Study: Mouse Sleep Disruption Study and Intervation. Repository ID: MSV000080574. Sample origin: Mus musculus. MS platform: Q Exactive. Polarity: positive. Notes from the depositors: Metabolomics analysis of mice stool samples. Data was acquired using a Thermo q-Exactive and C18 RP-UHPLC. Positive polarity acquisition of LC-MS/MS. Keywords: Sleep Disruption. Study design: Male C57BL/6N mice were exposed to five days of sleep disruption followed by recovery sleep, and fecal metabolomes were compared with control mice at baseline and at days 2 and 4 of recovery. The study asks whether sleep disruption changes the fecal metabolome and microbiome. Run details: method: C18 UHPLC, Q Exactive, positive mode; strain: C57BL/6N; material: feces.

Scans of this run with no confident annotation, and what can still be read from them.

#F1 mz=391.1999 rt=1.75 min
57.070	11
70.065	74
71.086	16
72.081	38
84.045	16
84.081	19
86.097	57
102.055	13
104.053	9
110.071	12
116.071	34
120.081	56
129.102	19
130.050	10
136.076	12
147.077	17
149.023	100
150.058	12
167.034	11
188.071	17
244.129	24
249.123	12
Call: C19H27N4O5+; most likely C19H26N4O5 as [M+H]+. No structure assigned. This scan alone may not settle the call.
Candidates for C19H26N4O5 [M+H]+, with the chance of each: Pro-Phe-Gln, NC(=O)CCC(NC(=O)C(Cc1ccccc1)NC(=O)C1CCCN1)C(=O)O 0.06; Pro-Gln-Phe, NC(=O)CCC(NC(=O)C1CCCN1)C(=O)NC(Cc1ccccc1)C(=O)O 0.05; none of these 0.89
Peaks: 249.123: C13H17N2O3+; 244.129: C10H18N3O4+; 188.071: C11H10NO2+; 149.023: C8H5O3+; 147.077: C5H11N2O3+; 136.076: C8H10NO+; 130.050: C5H8NO3+; 116.071: C5H10NO2+; 110.071: C5H8N3+; 102.055: C4H8NO2+; 86.097: C5H12N+; 84.081: C5H10N+; 84.045: C4H6NO+; 72.081: C4H10N+; 71.086: C5H11+; 70.065: C4H8N+; 57.070: C4H9+

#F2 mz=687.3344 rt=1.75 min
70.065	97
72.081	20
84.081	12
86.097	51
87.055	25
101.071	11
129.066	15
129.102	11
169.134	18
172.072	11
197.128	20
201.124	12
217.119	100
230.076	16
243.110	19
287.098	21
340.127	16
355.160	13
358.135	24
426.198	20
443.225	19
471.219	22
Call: C28H47N8O12+; most likely C28H46N8O12 as [M+H]+. No structure assigned. This scan alone may not settle the call.
Peaks: 230.076: C8H12N3O5+; 201.124: C9H17N2O3+; 197.128: C10H17N2O2+; 172.072: C6H10N3O3+; 169.134: C9H17N2O+; 129.066: C5H9N2O2+; 101.071: C4H9N2O+; 87.055: C3H7N2O+; 86.097: C5H12N+; 84.081: C5H10N+; 72.081: C4H10N+; 70.065: C4H8N+

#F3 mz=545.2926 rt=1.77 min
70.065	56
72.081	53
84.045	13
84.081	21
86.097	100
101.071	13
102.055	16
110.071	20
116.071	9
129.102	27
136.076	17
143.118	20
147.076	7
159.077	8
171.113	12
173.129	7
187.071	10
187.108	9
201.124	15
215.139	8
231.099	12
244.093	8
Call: Tentative composition C23H41N6O9+. This spectrum alone may not be enough to confirm it.
Peaks: 244.093: C9H14N3O5+; 215.139: C10H19N2O3+; 201.124: C9H17N2O3+; 187.108: C8H15N2O3+; 173.129: C8H17N2O2+; 171.113: C8H15N2O2+; 159.077: C6H11N2O3+; 147.076: C5H11N2O3+; 143.118: C7H15N2O+; 136.076: C8H10NO+; 116.071: C5H10NO2+; 110.071: C5H8N3+; 102.055: C4H8NO2+; 101.071: C4H9N2O+; 86.097: C5H12N+; 84.081: C5H10N+; 84.045: C4H6NO+; 72.081: C4H10N+; 70.065: C4H8N+

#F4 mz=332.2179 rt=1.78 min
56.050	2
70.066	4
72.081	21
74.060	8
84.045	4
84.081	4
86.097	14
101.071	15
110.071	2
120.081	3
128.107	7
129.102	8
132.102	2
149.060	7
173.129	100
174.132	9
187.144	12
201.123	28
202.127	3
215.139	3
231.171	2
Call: C15H30N3O5+; most likely C15H29N3O5 as [M+H]+. No structure assigned.
Candidates for C15H29N3O5 [M+H]+, with the chance of each: Thr-Val-Leu, CC(C)CC(NC(=O)C(NC(=O)C(N)C(C)O)C(C)C)C(=O)O 0.20; Thr-Val-Ile, CCC(C)C(NC(=O)C(NC(=O)C(N)C(C)O)C(C)C)C(=O)O 0.14; none of these 0.66
Peaks: 201.123: C9H17N2O3+; 187.144: C9H19N2O2+; 173.129: C8H17N2O2+; 149.060: C9H9O2+; 128.107: C7H14NO+; 101.071: C4H9N2O+; 86.097: C5H12N+; 84.045: C4H6NO+; 74.060: C3H8NO+; 72.081: C4H10N+; 70.066: C4H8N+

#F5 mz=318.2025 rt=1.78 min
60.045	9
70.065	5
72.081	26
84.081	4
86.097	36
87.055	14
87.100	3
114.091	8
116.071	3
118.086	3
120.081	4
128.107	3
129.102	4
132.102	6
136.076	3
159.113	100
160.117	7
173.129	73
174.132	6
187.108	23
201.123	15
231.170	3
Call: [M+H]+ of C14H27N3O5; a weak lead is Ser-Val-Leu, CC(C)CC(NC(=O)C(NC(=O)C(N)CO)C(C)C)C(=O)O or something close to it.
Candidates for C14H27N3O5 [M+H]+, with the chance of each: Ser-Val-Ile, CCC(C)C(NC(=O)C(NC(=O)C(N)CO)C(C)C)C(=O)O 0.20; Ser-Val-Leu, CC(C)CC(NC(=O)C(NC(=O)C(N)CO)C(C)C)C(=O)O 0.15; Ser-Leu-Val, CC(C)CC(NC(=O)C(N)CO)C(=O)NC(C(=O)O)C(C)C 0.07; none of these 0.58
Peaks: 201.123: C9H17N2O3+; 187.108: C8H15N2O3+; 173.129: C8H17N2O2+; 159.113: C7H15N2O2+; 132.102: C6H14NO2+; 114.091: C6H12NO+; 87.055: C3H7N2O+; 86.097: C5H12N+; 84.081: C5H10N+; 72.081: C4H10N+; 70.065: C4H8N+; 60.045: C2H6NO+

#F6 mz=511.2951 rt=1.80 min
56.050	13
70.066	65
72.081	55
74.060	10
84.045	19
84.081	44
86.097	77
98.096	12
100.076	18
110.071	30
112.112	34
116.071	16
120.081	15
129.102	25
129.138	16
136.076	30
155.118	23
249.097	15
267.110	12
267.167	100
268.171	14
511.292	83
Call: C28H39N4O5+; most likely C28H38N4O5 as [M+H]+. No structure assigned. This scan alone may not settle the call.
Candidates for C28H38N4O5 [M+H]+, with the chance of each: NCCCNCCCCNCCCN(C(=O)C=Cc1ccc(O)cc1)C(=O)C=Cc1ccc(O)c(O)c1 0.17; O=C1CC(c2ccc(O)cc2)NCCCNCCCCN(C(=O)C=Cc2ccc(O)c(O)c2)CCCN1 (in silico) 0.04; none of these 0.79
Peaks: 511.292: C28H39N4O5+ (precursor); 267.167: C9H23N4O5+; 267.110: C11H15N4O4+; 249.097: C11H13N4O3+; 155.118: C8H15N2O+; 136.076: C8H10NO+; 129.138: C7H17N2+; 116.071: C5H10NO2+; 112.112: C7H14N+; 110.071: C5H8N3+; 100.076: C5H10NO+; 98.096: C6H12N+; 86.097: C5H12N+; 84.081: C5H10N+; 84.045: C4H6NO+; 74.060: C3H8NO+; 72.081: C4H10N+; 70.066: C4H8N+; 56.050: C3H6N+

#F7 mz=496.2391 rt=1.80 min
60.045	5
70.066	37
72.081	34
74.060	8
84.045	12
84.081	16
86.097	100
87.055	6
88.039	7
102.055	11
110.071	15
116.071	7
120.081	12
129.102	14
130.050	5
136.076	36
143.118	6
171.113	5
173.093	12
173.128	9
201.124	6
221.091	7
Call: C20H35N5NaO8+; most likely C20H35N5O8 as [M+Na]+. No structure assigned. This ion alone may not settle the call.
Peaks: 173.128: C8H17N2O2+; 171.113: C8H15N2O2+; 143.118: C7H15N2O+; 136.076: C8H10NO+; 130.050: C5H8NO3+; 116.071: C5H10NO2+; 110.071: C5H8N3+; 102.055: C4H8NO2+; 88.039: C3H6NO2+; 87.055: C3H7N2O+; 86.097: C5H12N+; 84.081: C5H10N+; 84.045: C4H6NO+; 74.060: C3H8NO+; 72.081: C4H10N+; 70.066: C4H8N+; 60.045: C2H6NO+

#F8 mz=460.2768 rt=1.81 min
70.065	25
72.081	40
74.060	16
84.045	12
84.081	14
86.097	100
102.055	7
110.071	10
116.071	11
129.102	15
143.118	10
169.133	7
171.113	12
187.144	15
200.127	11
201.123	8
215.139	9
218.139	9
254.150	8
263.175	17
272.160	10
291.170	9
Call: Tentative composition C20H38N5O7+. This scan alone may not settle the call.
Peaks: 272.160: C12H22N3O4+; 263.175: C15H23N2O2+; 254.150: C12H20N3O3+; 215.139: C10H19N2O3+; 201.123: C9H17N2O3+; 187.144: C9H19N2O2+; 171.113: C8H15N2O2+; 169.133: C9H17N2O+; 143.118: C7H15N2O+; 116.071: C5H10NO2+; 110.071: C5H8N3+; 102.055: C4H8NO2+; 86.097: C5H12N+; 84.081: C5H10N+; 84.045: C4H6NO+; 74.060: C3H8NO+; 72.081: C4H10N+; 70.065: C4H8N+

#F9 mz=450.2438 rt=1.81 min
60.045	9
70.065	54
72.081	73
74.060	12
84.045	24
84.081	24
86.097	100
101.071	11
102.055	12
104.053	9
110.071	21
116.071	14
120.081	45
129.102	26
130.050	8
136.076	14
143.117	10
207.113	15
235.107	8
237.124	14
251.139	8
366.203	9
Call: Tentative composition C22H33N4O6+. The selected precursor is its M+1 isotope peak.

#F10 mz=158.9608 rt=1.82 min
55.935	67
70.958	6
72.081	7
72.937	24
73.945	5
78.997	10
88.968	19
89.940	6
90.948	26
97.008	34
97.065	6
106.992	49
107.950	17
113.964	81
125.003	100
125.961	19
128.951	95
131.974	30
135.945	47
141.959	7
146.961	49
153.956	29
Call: Reads as inorganic or metal-containing ion.

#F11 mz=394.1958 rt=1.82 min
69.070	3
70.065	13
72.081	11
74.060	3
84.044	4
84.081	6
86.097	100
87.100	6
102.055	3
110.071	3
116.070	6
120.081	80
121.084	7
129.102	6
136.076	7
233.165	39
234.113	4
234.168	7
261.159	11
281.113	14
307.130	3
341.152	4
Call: [M+H]+ of C19H27N3O6; a weak lead is Ile-Phe-Asp, CCC(C)C(N)C(=O)NC(Cc1ccccc1)C(=O)NC(CC(=O)O)C(=O)O or something close to it. Likely class: Carboxylic acids and derivatives.
Candidates for C19H27N3O6 [M+H]+, with the chance of each: Ile-Phe-Asp, CCC(C)C(N)C(=O)NC(Cc1ccccc1)C(=O)NC(CC(=O)O)C(=O)O 0.50; Leu-Phe-Asp, CC(C)CC(N)C(=O)NC(Cc1ccccc1)C(=O)NC(CC(=O)O)C(=O)O 0.09; none of these 0.41
Peaks: 341.152: C19H21N2O4+ (2 H2O + NH3 lost); 281.113: C13H17N2O5+; 261.159: C15H21N2O2+; 233.165: C14H21N2O+; 136.076: C8H10NO+; 116.070: C5H10NO2+; 86.097: C5H12N+; 84.081: C5H10N+; 84.044: C4H6NO+; 72.081: C4H10N+; 70.065: C4H8N+

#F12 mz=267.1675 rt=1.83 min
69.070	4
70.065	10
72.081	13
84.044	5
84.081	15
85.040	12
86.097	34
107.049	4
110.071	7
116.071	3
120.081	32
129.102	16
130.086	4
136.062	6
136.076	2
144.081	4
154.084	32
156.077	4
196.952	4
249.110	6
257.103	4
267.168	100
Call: [M+Na]+ of C12H24N2O3; a weak lead is Leucylleucine, CC(C)CC(N)C(=O)NC(CC(C)C)C(=O)O or something close to it.
Candidates for C12H24N2O3 [M+Na]+, with the chance of each: Isoleucylisoleucine, CCC(C)C(N)C(=O)NC(C(=O)O)C(C)CC 0.06; H-Ile-Leu-OH, CCC(C)C(N)C(=O)NC(CC(C)C)C(=O)O 0.04; Leucylleucine, CC(C)CC(N)C(=O)NC(CC(C)C)C(=O)O 0.04; none of these 0.86
Peaks: 267.168: C12H24N2NaO3+ (precursor); 154.084: C6H13NNaO2+; 144.081: C10H10N+; 136.076: C8H10NO+; 130.086: C6H12NO2+; 116.071: C5H10NO2+; 107.049: C7H7O+; 86.097: C5H12N+; 85.040: C3H5N2O+; 84.081: C5H10N+; 84.044: C4H6NO+; 72.081: C4H10N+; 70.065: C4H8N+; 69.070: C5H9+

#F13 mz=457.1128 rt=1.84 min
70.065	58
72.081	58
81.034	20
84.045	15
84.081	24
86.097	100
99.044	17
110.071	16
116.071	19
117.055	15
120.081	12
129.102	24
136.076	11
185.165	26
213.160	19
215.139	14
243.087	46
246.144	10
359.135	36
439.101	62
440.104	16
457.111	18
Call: Likely flavin mononucleotide, Cc1cc2nc3c(O)nc(=O)nc-3n(CC(O)C(O)C(O)COP(=O)(O)O)c2cc1C (C17H21N4O9P, [M+H]+). Likely class: Pteridines and derivatives.
Candidates for C17H21N4O9P [M+H]+, with the chance of each: flavin mononucleotide, Cc1cc2nc3c(O)nc(=O)nc-3n(CC(O)C(O)C(O)COP(=O)(O)O)c2cc1C 0.84; Cc1cc2nc3c(=O)[nH]c(=O)nc-3n(CC(O)C(OP(=O)(O)O)C(O)CO)c2cc1C 0.04; none of these 0.12
Peaks: 457.111: C17H22N4O9P+ (precursor); 439.101: C17H20N4O8P+ (H2O lost); 359.135: C17H19N4O5+ (*CC(O)C(O)C(O)Cn1c2nc(=O)nc(O)c-2nc2cc(C)c(C)cc21); 136.076: C8H10NO+; 117.055: C5H9O3+; 116.071: C5H10NO2+; 110.071: C5H8N3+; 99.044: C5H7O2+; 86.097: C5H12N+; 84.081: C5H10N+; 84.045: C4H6NO+; 81.034: C5H5O+; 72.081: C4H10N+; 70.065: C4H8N+

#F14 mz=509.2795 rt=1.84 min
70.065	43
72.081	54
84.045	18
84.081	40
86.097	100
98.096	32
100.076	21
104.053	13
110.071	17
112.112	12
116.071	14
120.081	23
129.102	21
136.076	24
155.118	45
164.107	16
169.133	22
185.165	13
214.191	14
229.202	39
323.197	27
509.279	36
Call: Small ions: 116.071 C5H10NO2+, 112.112 C7H14N+, 98.096 C6H12N+, 86.097 C5H12N+, 84.081 C5H10N+, 84.045 C4H6NO+, 72.081 C4H10N+, 70.065 C4H8N+. Often a marker: 86.097 (leucine or isoleucine immonium), 84.081 (lysine or pipecolate immonium), 84.045 (glutamate or glutamine fragment); isomers are possible.

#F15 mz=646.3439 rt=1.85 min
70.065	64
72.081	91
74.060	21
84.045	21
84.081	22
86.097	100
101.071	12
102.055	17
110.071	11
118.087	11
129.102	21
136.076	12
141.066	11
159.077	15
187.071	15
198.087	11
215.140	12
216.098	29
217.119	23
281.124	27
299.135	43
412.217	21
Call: Small ions: 118.087 C5H12NO2+, 102.055 C4H8NO2+, 101.071 C4H9N2O+, 86.097 C5H12N+, 84.081 C5H10N+, 84.045 C4H6NO+, 74.060 C3H8NO+, 72.081 C4H10N+, 70.065 C4H8N+. Often a marker: 86.097 (leucine or isoleucine immonium), 84.081 (lysine or pipecolate immonium), 84.045 (glutamate or glutamine fragment); isomers are possible.

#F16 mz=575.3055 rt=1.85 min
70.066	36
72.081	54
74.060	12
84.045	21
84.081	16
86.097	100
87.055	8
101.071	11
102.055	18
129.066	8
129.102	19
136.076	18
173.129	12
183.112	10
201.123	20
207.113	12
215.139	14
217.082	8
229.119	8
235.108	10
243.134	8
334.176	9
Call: Tentative composition C24H43N6O10+. This scan alone may not settle the call.
Peaks: 334.176: C17H24N3O4+; 235.108: C12H15N2O3+; 215.139: C10H19N2O3+; 207.113: C11H15N2O2+; 201.123: C9H17N2O3+; 183.112: C9H15N2O2+; 173.129: C8H17N2O2+; 136.076: C8H10NO+; 129.066: C5H9N2O2+; 102.055: C4H8NO2+; 101.071: C4H9N2O+; 87.055: C3H7N2O+; 86.097: C5H12N+; 84.081: C5H10N+; 84.045: C4H6NO+; 74.060: C3H8NO+; 72.081: C4H10N+; 70.066: C4H8N+

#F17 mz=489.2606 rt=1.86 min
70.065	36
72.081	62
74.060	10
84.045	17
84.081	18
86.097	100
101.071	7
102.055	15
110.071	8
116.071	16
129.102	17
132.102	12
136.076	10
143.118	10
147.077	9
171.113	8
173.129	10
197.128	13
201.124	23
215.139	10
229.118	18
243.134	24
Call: Small ions: 116.071 C5H10NO2+, 102.055 C4H8NO2+, 101.071 C4H9N2O+, 86.097 C5H12N+, 84.081 C5H10N+, 84.045 C4H6NO+, 74.060 C3H8NO+, 72.081 C4H10N+, 70.065 C4H8N+. Often a marker: 86.097 (leucine or isoleucine immonium), 84.081 (lysine or pipecolate immonium), 84.045 (glutamate or glutamine fragment); isomers are possible.

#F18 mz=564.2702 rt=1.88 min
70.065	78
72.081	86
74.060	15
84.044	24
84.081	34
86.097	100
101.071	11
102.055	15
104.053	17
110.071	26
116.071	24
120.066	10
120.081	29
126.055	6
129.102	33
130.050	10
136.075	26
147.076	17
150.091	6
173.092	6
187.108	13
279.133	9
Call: Small ions: 130.050 C5H8NO3+, 116.071 C5H10NO2+, 102.055 C4H8NO2+, 101.071 C4H9N2O+, 86.097 C5H12N+, 84.081 C5H10N+, 84.044 C4H6NO+, 74.060 C3H8NO+, 72.081 C4H10N+, 70.065 C4H8N+. Often a marker: 86.097 (leucine or isoleucine immonium), 84.081 (lysine or pipecolate immonium), 84.044 (glutamate or glutamine fragment); isomers are possible.

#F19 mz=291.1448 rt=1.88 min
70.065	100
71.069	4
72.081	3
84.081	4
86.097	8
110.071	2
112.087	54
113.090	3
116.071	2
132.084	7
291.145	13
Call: Ranked ion formulas (unconfirmed): C14H19N4O3+ (81% of fragment height). The first would be C14H18N4O3 as [M+H]+. Under C14H19N4O3+: fragment formulas: 112.087 C5H10N3+, 86.097 C5H12N+, 84.081 C5H10N+, 70.065 C4H8N+.

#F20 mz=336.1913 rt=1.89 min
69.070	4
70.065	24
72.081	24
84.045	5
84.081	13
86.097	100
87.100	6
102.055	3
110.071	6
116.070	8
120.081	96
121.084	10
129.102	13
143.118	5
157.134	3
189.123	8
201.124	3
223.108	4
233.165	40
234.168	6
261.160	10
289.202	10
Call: [M+H]+ of C17H25N3O4; a weak lead is Phe-Leu-Gly, CC(C)CC(NC(=O)C(N)Cc1ccccc1)C(=O)NCC(=O)O or something close to it.
Peaks: 261.160: C15H21N2O2+ (C2H5NO2 lost); 233.165: C14H21N2O+; 189.123: C8H17N2O3+; 143.118: C7H15N2O+; 116.070: C5H10NO2+; 110.071: C5H8N3+; 86.097: C5H12N+; 84.081: C5H10N+; 84.045: C4H6NO+; 72.081: C4H10N+; 70.065: C4H8N+; 69.070: C5H9+

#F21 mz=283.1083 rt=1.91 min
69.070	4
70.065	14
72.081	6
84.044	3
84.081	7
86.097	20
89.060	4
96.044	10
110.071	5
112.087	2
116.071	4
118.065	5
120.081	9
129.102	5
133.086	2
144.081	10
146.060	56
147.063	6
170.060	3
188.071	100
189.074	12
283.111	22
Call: Tentative composition C16H15N2O3+. This scan alone may not settle the call.
Candidates for C16H15N2O3 [M]+, with the chance of each: O=C(O)C(Cc1c[nH]c2ccccc12)[n+]1cccc(O)c1 (in silico) 0.18; none of these 0.82
Peaks: 283.111: C16H15N2O3+ (precursor); 188.071: C11H10NO2+ (C5H5NO lost); 146.060: C9H8NO+; 144.081: C10H10N+; 118.065: C8H8N+; 96.044: C5H6NO+; 70.065: C4H8N+

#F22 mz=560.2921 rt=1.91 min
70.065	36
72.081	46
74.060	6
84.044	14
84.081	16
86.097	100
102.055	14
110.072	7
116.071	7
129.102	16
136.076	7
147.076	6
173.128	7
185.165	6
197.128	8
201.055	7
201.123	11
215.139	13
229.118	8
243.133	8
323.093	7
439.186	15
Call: C24H42N5O10+; most likely C24H41N5O10 as [M+H]+. No structure assigned. This scan alone may not settle the call.
Peaks: 243.133: C11H19N2O4+; 229.118: C10H17N2O4+; 215.139: C10H19N2O3+; 201.123: C9H17N2O3+; 201.055: C12H9O3+; 197.128: C10H17N2O2+; 185.165: C10H21N2O+; 173.128: C8H17N2O2+; 147.076: C5H11N2O3+; 136.076: C8H10NO+; 116.071: C5H10NO2+; 110.072: C5H8N3+; 102.055: C4H8NO2+; 86.097: C5H12N+; 84.081: C5H10N+; 84.044: C4H6NO+; 74.060: C3H8NO+; 72.081: C4H10N+; 70.065: C4H8N+
